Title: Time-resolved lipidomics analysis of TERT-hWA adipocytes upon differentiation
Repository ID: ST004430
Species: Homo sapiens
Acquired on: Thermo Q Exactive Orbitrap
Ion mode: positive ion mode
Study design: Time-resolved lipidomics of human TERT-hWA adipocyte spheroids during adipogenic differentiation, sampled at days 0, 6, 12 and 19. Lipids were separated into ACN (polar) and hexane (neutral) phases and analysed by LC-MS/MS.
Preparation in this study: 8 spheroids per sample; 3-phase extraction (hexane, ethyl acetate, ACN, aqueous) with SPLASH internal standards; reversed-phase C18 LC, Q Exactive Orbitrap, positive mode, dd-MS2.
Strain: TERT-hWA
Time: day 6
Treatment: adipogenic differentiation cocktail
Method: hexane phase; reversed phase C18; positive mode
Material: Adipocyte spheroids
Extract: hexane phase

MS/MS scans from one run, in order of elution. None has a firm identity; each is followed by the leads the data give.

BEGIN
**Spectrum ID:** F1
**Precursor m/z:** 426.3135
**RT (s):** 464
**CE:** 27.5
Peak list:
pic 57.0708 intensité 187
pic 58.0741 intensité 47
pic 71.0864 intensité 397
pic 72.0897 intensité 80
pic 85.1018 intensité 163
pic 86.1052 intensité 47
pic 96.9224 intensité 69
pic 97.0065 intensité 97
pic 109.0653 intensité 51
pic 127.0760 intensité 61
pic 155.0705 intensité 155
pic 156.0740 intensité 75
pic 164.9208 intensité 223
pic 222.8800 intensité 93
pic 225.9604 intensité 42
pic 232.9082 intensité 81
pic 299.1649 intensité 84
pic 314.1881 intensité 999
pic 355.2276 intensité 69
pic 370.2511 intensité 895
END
Precursor loses C4H8 to 370.2511. Fragments with one fitting formula: 155.0705 C8H11O3+, 127.0760 C7H11O2+, 109.0653 C7H9O+, 85.1018 C6H13+, 71.0864 C5H11+. The spectrum may be mixed.

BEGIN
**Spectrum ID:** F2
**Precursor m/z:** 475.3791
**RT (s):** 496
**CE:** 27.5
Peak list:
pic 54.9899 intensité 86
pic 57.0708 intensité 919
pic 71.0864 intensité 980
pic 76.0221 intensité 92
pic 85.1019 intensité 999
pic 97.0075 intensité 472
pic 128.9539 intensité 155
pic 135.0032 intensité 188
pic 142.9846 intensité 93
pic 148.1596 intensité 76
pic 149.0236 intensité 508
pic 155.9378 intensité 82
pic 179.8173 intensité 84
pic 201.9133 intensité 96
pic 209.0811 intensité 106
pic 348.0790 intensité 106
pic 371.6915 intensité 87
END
Best ion formula, uncertain: C30H51O4+. Another ion of the same compound would help confirm this.

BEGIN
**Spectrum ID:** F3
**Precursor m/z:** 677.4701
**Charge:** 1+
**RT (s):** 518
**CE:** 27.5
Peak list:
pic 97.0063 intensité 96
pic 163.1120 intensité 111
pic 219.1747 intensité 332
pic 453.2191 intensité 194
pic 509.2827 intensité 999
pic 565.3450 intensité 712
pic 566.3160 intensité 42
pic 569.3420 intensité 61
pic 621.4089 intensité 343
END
Precursor loses C4H8 to 621.4089. C43H66O4P+; most likely C43H65O4P as [M+H]+. No structure assigned. Class: Benzene and substituted derivatives.

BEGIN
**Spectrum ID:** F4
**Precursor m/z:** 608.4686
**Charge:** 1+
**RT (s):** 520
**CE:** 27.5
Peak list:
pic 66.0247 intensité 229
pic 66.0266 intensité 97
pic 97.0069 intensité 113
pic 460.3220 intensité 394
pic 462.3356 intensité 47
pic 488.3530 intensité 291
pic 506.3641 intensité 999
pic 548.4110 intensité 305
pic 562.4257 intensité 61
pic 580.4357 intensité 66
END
Tentative formulas, best first: C39H62NO4+ (score 0.22, explains 28%).

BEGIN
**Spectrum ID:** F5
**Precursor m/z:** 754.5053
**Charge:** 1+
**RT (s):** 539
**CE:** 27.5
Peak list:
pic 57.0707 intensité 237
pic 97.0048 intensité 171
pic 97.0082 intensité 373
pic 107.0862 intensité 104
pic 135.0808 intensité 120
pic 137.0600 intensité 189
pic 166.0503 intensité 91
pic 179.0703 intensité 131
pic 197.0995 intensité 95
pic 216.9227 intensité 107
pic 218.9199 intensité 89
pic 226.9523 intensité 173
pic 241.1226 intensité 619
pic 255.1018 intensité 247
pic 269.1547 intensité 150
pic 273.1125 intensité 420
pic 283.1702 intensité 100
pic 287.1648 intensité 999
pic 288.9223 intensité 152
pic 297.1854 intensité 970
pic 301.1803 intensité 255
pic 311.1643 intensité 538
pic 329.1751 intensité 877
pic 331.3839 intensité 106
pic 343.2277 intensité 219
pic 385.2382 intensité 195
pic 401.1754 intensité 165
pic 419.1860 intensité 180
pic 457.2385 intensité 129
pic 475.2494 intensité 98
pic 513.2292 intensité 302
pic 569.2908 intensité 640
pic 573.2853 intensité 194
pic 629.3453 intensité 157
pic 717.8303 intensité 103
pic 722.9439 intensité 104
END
Fragments with one fitting formula: 135.0808 C9H11O+, 107.0862 C8H11+.

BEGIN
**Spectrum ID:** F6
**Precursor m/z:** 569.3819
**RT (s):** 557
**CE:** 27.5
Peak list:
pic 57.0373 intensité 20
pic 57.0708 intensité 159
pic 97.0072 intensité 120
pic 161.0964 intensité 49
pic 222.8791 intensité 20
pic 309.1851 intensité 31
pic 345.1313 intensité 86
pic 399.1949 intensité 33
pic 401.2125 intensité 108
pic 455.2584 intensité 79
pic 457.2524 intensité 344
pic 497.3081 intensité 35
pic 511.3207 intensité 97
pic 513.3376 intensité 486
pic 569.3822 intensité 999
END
Best ion formula, uncertain: C33H54NaO6+.

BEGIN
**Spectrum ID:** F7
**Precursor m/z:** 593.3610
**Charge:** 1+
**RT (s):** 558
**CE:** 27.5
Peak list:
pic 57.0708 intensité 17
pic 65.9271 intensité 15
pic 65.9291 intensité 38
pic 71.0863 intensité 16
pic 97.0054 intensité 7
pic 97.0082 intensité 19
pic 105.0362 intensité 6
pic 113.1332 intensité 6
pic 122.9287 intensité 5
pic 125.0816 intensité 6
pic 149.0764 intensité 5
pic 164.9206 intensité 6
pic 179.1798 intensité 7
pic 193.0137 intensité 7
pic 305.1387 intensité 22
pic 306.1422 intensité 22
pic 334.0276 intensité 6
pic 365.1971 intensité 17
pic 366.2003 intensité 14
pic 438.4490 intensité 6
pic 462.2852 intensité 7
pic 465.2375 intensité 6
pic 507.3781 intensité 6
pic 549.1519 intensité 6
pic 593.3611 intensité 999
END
Fragments with one fitting formula: 113.1332 C8H17+, 71.0863 C5H11+.

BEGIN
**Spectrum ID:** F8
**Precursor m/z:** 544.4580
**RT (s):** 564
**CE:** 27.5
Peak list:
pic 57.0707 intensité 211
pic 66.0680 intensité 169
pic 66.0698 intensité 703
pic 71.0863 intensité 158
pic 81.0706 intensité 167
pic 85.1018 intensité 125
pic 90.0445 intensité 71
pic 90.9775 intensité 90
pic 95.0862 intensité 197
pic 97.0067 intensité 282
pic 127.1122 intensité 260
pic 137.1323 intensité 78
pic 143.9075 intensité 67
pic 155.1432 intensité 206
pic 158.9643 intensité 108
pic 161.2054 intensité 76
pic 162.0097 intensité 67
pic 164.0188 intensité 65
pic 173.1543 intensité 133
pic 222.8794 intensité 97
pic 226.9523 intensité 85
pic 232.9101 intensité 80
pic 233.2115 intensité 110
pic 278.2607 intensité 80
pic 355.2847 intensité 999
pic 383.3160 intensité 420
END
C31H62NO6+; most likely C31H58O6 as [M+NH4]+. No structure assigned. Class: Glycerolipids.

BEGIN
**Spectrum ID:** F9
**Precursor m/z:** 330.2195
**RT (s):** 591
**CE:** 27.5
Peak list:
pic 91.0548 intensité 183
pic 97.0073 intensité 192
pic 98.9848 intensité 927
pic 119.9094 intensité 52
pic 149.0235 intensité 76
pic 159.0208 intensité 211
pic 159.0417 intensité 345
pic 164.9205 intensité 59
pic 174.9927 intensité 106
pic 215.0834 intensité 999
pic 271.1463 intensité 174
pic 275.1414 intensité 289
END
Fragments with one fitting formula: 91.0548 C7H7+. The spectrum may be mixed.

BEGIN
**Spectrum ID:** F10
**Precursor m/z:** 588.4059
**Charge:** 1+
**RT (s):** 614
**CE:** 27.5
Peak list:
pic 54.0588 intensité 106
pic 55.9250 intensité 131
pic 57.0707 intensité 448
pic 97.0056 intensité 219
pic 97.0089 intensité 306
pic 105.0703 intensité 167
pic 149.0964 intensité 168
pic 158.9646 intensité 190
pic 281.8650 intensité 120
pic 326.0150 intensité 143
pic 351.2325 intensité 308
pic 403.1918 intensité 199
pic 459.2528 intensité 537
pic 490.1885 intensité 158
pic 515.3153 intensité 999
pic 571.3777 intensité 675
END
Fragments with one fitting formula: 149.0964 C10H13O+, 105.0703 C8H9+.

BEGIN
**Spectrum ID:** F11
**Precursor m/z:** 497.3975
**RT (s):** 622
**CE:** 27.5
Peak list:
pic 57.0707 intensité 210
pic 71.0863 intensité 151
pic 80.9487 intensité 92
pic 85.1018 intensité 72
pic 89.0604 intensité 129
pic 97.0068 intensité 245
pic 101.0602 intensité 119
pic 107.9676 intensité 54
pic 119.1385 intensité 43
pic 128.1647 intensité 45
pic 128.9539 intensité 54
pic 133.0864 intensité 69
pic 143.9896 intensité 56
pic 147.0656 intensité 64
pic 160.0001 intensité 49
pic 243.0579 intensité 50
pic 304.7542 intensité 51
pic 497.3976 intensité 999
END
Ion formula C31H54NaO3+; adduct and structure open. Another ion of the same compound would help confirm this.

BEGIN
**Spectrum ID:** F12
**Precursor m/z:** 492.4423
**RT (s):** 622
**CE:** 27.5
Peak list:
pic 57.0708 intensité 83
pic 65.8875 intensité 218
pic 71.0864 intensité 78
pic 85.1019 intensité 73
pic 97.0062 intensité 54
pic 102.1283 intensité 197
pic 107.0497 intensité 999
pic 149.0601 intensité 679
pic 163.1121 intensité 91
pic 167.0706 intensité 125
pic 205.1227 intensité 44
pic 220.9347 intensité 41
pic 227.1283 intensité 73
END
[M+NH4]+ of C31H54O3; a weak lead is octadecyl 3-(3-tert-butyl-4-hydroxyphenyl)propanoate, CCCCCCCCCCCCCCCCCCOC(=O)CCc1ccc(O)c(C(C)(C)C)c1 or something close to it. Class: Fatty Acyls.
Ranked candidates for C31H54O3 [M+NH4]+: 0.39 octadecyl 3-(3-tert-butyl-4-hydroxyphenyl)propanoate, CCCCCCCCCCCCCCCCCCOC(=O)CCc1ccc(O)c(C(C)(C)C)c1; 0.05 tetradecyl 3-(3,5-ditert-butyl-4-hydroxyphenyl)propanoate, CCCCCCCCCCCCCCOC(=O)CCc1cc(C(C)(C)C)c(O)c(C(C)(C)C)c1; 0.03 octadecyl 3-(2-tert-butyl-4-hydroxyphenyl)propanoate, CCCCCCCCCCCCCCCCCCOC(=O)CCc1ccc(O)cc1C(C)(C)C; 0.53 something else

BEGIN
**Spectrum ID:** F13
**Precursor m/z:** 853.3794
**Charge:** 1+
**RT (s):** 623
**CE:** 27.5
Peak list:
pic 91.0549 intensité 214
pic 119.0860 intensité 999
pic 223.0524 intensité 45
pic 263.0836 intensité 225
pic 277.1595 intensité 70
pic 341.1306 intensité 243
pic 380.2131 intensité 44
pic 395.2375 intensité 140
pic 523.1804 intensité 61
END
[M+H]+ of C53H58O6P2; a weak lead is CC(C)(c1ccccc1)c1ccc(OP2OCC3(CO2)COP(Oc2ccc(C(C)(C)c4ccccc4)cc2C(C)(C)c2ccccc2)OC3)c(C(C)(C)c2ccccc2)c1 or something close to it.
Ranked candidates for C53H58O6P2 [M+H]+: 0.26 CC(C)(c1ccccc1)c1ccc(OP2OCC3(CO2)COP(Oc2ccc(C(C)(C)c4ccccc4)cc2C(C)(C)c2ccccc2)OC3)c(C(C)(C)c2ccccc2)c1; 0.06 CC(C)(c1ccccc1)c1ccc(OP2OCC3(CO2)COP(Oc2ccc(C(C)(C)c4ccccc4)cc2C(C)(C)c2ccccc2)OC3)c(CCCc2ccccc2)c1; 0.68 something else

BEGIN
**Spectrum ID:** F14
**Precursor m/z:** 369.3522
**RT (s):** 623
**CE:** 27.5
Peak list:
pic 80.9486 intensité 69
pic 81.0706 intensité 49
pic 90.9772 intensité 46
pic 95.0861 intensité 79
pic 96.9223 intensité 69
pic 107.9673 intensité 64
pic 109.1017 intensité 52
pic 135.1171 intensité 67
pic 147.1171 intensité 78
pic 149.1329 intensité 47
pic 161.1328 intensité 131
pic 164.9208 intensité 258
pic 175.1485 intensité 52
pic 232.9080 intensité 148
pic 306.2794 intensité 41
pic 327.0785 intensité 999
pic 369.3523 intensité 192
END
Ion formula C27H45+; adduct and structure open. A better scan would help confirm this. Much of the strong signal is not assigned to this ion. The spectrum may be mixed.

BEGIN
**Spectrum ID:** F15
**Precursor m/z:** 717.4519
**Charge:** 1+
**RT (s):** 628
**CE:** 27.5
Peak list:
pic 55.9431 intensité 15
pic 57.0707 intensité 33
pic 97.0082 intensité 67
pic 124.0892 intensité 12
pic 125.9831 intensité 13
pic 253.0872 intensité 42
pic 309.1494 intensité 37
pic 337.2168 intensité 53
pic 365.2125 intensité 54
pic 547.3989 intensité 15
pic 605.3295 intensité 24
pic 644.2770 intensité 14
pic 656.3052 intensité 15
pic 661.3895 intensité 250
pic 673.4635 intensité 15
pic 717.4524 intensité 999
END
Precursor loses C4H8 to 661.3895. Fragments with one fitting formula: 57.0707 C4H9+.

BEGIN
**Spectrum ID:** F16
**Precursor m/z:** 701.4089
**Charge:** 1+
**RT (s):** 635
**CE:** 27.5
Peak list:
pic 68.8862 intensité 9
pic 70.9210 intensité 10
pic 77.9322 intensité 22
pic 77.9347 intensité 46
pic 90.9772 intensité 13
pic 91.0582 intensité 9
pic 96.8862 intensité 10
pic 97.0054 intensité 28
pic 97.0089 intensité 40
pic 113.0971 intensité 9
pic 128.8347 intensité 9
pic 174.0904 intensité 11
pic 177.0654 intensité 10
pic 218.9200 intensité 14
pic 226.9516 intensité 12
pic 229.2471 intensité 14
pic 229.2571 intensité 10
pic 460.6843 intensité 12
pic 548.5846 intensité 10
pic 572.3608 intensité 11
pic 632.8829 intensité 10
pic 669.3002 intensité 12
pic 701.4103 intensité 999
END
Ion formula C42H63KO4P+; adduct and structure open. Another ion of the same compound would help confirm this.
